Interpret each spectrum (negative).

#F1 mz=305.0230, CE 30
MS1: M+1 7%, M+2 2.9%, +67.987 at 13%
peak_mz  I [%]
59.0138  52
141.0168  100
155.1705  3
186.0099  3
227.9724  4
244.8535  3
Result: Reads as salt cluster ion (C8H12O8Na3-). Retention time: 1409 s.

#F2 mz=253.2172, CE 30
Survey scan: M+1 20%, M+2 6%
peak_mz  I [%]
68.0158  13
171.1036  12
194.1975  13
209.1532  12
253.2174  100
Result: Composition C16H29O2-; not identified further. This scan alone may not settle the call. Retention time: 1408 s.

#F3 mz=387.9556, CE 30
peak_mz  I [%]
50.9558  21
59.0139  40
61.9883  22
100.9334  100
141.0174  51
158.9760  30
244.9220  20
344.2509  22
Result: Likely inorganic or metal-containing ion. The spectrum may be mixed. Retention time: 1409 s.

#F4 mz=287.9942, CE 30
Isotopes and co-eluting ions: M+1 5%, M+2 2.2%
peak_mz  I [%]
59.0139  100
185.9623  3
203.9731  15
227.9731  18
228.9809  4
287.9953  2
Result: Formula candidates: C8H8N3O5P2- (score 0.69, explains 100%); C6H11NO8PS- (score 0.17, explains 100%). If right, neutral C8H9N3O5P2, [M-H]-. Assuming C8H8N3O5P2-: assigned ions: 227.9731 C6H4N3O3P2-, 203.9731 C4H4N3O3P2-, 59.0139 C2H3O2-. Losses from the precursor: C2H4O2 to 227.9731. Retention time: 1408 s.

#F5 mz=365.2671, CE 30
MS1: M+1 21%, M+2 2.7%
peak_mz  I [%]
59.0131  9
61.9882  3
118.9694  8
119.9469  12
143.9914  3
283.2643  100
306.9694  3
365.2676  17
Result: Tentative composition C20H38NaO4-. Another ion of the same compound would help confirm this. Retention time: 1411 s.
Peak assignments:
m/z 59.0131 C2H3O2-
m/z 283.2643 C18H35O2- (C2H3NaO2 lost)
m/z 365.2676 C20H38NaO4- (precursor)

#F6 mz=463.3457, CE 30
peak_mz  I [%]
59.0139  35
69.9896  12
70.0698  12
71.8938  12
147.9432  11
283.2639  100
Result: Formula candidates: C25H51O5S- (score 0.16, explains 53%). The spectrum may be mixed. Retention time: 1407 s.

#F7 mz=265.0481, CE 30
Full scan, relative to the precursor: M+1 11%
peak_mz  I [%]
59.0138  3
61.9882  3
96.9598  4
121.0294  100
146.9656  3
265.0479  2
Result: Formula candidates: C9H14O7P- (score 0.87, explains 60%). If right, neutral C9H15O7P, [M-H]-. Retention time: 1410 s.

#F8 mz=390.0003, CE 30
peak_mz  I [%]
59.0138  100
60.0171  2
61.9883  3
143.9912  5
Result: Reads as salt cluster ion (C8H12NO11Na4-). The spectrum may be mixed. Retention time: 1409 s.

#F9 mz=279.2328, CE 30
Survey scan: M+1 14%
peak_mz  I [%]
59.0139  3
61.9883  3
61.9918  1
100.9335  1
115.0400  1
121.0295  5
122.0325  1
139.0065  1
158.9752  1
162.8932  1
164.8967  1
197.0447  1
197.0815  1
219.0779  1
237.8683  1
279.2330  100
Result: Composition C18H31O2-; not identified further. Retention time: 1407 s.

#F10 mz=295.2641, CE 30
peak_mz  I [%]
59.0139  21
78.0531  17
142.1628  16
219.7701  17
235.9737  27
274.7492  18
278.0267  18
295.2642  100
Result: Tentative composition C19H35O2-. This scan alone may not settle the call. The spectrum may be mixed. Retention time: 1411 s.

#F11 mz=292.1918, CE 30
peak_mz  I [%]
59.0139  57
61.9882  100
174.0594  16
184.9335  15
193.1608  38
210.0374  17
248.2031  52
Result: Tentative composition C17H26NO3-. Another ion of the same compound would help confirm this. The spectrum may be mixed. Retention time: 1411 s.
Peak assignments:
m/z 59.0139 C2H3O2-
m/z 193.1608 C13H21O- (C4H5NO2 lost)

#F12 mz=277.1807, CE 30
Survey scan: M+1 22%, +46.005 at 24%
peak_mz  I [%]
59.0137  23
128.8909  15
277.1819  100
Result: Tentative composition C17H25O3-. This scan alone may not settle the call. Retention time: 1409 s.
Peak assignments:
m/z 59.0137 C2H3O2-
m/z 277.1819 C17H25O3- (precursor)

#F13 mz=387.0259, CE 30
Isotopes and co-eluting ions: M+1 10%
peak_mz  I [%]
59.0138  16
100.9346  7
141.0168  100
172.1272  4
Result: Reads as salt cluster ion (C10H15O10Na4-). Retention time: 1409 s.

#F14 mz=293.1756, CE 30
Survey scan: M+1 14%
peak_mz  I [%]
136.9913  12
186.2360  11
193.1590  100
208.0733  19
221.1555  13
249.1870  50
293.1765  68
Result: C17H25O4-; most likely C17H26O4 as [M-H]-. No structure assigned. Retention time: 1411 s.
Peak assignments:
m/z 193.1590 C13H21O-
m/z 208.0733 C11H12O4-•
m/z 221.1555 C14H21O2- (C3H4O2 lost)
m/z 293.1765 C17H25O4- (precursor)

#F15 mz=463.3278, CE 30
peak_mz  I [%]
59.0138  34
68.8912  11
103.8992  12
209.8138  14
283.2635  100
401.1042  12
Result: Tentative composition C24H47O8-. Another ion of the same compound would help confirm this. The spectrum may be mixed. Retention time: 1408 s.
Peak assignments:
m/z 59.0138 C2H3O2-
m/z 283.2635 C18H35O2-

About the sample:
Species: Caenorhabditis elegans
MS platform: Thermo Orbitrap ID-X Tribrid
Run details: genotype: wild type; medium: NGM plates with OP50, 51 mM NaCl; method: negative mode lipidomics, C18; material: whole worms (day 1 adults); time: day 1 adult; sample source: C.Elegans tissue
Study: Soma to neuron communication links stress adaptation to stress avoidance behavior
